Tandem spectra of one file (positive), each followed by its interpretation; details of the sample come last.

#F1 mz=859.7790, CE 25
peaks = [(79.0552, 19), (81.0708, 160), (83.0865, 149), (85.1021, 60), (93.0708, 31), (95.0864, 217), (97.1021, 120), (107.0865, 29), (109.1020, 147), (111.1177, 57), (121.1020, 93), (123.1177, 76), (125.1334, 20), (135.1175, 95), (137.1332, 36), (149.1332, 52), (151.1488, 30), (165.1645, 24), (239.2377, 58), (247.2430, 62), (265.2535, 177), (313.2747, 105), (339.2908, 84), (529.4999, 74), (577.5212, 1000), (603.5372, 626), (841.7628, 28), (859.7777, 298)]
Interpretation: The ion is C55H103O6+. It comes off at 17.1 min.

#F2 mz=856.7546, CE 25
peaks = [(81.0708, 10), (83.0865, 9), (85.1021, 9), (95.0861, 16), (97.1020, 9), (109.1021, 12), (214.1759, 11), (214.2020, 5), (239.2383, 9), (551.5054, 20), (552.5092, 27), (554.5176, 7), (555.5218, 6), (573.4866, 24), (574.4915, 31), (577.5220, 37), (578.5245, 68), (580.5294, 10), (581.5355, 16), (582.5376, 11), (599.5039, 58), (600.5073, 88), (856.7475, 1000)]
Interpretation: Low-mass fragments fit 109.1021 C8H13+, 97.1020 C7H13+, 95.0861 C7H11+, 85.1021 C6H13+, 83.0865 C6H11+, 81.0708 C6H9+. No formula scored well. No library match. It comes off at 17.1 min.

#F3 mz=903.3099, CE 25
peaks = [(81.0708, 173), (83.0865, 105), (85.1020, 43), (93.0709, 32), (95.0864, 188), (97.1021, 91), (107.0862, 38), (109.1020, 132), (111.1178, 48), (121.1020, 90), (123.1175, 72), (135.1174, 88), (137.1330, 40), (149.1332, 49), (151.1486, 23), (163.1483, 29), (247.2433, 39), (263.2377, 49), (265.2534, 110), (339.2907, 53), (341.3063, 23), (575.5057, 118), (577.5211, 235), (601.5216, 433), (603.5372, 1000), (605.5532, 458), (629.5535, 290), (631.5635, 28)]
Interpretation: Low-mass fragments fit 135.1174 C10H15+, 123.1175 C9H15+, 121.1020 C9H13+, 109.1020 C8H13+, 97.1021 C7H13+, 95.0864 C7H11+, 83.0865 C6H11+, 81.0708 C6H9+. No formula scored well. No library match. The spectrum may be mixed. It comes off at 17.1 min.

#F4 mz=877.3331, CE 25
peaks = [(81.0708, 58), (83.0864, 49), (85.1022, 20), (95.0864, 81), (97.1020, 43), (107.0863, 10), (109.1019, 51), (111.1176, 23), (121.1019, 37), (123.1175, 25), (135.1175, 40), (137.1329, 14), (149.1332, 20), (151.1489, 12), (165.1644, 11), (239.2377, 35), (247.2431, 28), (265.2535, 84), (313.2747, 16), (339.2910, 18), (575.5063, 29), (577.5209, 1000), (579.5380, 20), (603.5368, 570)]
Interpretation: Low-mass fragments fit 109.1019 C8H13+, 95.0864 C7H11+, 81.0708 C6H9+. No formula scored well. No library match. The spectrum may be mixed. It comes off at 17.1 min.

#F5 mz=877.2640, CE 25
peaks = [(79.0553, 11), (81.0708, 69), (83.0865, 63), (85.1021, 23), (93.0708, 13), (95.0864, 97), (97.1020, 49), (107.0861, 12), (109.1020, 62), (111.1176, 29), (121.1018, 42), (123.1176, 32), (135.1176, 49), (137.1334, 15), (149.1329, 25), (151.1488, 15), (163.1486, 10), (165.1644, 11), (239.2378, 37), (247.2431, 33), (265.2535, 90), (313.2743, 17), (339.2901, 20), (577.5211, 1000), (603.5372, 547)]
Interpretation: Low-mass fragments fit 109.1020 C8H13+, 95.0864 C7H11+, 83.0865 C6H11+, 81.0708 C6H9+. No formula scored well. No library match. The spectrum may be mixed. It comes off at 17.1 min.

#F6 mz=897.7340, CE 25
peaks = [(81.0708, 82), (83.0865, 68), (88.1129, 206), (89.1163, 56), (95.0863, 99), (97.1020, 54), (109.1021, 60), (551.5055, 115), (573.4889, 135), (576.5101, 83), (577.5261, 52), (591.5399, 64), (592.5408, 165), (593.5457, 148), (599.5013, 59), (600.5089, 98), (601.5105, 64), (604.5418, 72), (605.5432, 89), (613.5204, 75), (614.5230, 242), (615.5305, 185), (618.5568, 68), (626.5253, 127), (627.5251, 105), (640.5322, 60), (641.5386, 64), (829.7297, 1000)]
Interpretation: The ion is C55H102KO6+. This ion alone may not settle the call. It comes off at 17.2 min.

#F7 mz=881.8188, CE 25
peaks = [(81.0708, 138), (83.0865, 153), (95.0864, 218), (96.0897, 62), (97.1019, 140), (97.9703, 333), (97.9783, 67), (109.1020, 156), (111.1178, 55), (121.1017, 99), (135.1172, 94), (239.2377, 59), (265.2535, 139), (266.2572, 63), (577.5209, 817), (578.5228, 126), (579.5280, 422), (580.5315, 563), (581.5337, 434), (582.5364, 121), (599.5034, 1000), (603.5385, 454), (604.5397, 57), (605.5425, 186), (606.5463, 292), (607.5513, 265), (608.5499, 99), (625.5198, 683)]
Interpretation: Low-mass fragments fit 121.1017 C9H13+, 111.1178 C8H15+, 109.1020 C8H13+, 97.1019 C7H13+, 95.0864 C7H11+, 83.0865 C6H11+, 81.0708 C6H9+. No formula scored well. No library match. The spectrum may be mixed. It comes off at 17.1 min.

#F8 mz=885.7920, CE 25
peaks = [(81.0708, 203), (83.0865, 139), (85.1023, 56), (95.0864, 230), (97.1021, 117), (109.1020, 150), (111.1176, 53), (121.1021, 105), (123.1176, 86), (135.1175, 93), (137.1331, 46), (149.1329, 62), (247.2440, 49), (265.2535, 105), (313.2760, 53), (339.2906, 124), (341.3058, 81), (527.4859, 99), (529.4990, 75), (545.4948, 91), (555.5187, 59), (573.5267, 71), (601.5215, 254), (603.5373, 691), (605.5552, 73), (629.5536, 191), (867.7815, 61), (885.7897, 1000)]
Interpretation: Low-mass fragments fit 137.1331 C10H17+, 135.1175 C10H15+, 123.1176 C9H15+, 121.1021 C9H13+, 111.1176 C8H15+, 109.1020 C8H13+, 97.1021 C7H13+, 95.0864 C7H11+, 85.1023 C6H13+, 83.0865 C6H11+, 81.0708 C6H9+. No formula scored well. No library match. It comes off at 17.1 min.

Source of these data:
Organism or sample type: Mus musculus
Mass spectrometer: Thermo Q Exactive Plus Orbitrap
Method: positive mode, reversed phase C18
Material: liver
Treatment: high-fat diet
Time: 16 weeks
Genotype: LBP overexpression knock-in (LBP KI/KI)
This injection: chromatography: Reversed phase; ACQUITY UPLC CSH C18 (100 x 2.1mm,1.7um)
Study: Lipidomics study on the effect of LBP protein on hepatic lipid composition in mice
